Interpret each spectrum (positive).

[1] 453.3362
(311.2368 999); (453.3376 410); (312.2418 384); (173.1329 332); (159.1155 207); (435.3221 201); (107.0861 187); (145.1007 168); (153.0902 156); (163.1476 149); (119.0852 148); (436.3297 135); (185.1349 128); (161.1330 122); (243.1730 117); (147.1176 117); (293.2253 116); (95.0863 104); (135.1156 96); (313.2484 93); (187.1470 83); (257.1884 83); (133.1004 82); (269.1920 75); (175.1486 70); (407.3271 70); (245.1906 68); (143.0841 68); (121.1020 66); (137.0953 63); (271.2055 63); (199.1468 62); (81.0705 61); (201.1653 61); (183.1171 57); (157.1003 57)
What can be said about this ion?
Small ions: 173.1329 C13H17+, 163.1476 C12H19+, 161.1330 C12H17+, 147.1176 C11H15+, 145.1007 C11H13+, 121.1020 C9H13+, 119.0852 C9H11+, 107.0861 C8H11+, 95.0863 C7H11+, 81.0705 C6H9+. tR 544 s.

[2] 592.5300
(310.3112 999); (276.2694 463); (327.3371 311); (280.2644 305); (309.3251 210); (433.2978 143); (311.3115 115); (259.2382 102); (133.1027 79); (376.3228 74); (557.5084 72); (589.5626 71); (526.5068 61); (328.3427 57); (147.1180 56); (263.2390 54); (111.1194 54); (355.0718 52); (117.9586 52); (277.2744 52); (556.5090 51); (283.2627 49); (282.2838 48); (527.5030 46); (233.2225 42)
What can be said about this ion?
A weak lead: Cer 37:3;O3, C37H69NO4, [M+H]+. Confidence 0.58. tR 651 s.
Fragment ions: 147.1180 = C11H15+; 276.2694 = C19H34N+; 280.2644 = C18H34NO+; 283.2627 = C18H35O2+; 310.3112 = C20H40NO+; 376.3228 = C24H42NO2+; 527.5030 = C33H67O4+ loss of C4H3N; 556.5090 = C37H66NO2+ loss of 2 H2O

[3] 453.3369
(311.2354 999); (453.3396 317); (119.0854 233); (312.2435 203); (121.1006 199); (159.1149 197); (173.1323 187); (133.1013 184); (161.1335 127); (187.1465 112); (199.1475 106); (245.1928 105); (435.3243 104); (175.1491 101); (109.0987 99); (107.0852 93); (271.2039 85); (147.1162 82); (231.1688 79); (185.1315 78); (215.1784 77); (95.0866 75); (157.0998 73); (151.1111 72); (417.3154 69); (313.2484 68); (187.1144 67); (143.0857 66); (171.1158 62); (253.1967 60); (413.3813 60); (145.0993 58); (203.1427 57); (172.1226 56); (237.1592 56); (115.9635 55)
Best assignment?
Small ions: 173.1323 C13H17+, 161.1335 C12H17+, 143.0857 C11H11+, 133.1013 C10H13+, 121.1006 C9H13+, 119.0854 C9H11+, 107.0852 C8H11+. tR 660 s.

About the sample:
Study organism: Acinonyx jubatus
Mass spectrometer: maXis
Method: C18 positive ESI maXis
Project: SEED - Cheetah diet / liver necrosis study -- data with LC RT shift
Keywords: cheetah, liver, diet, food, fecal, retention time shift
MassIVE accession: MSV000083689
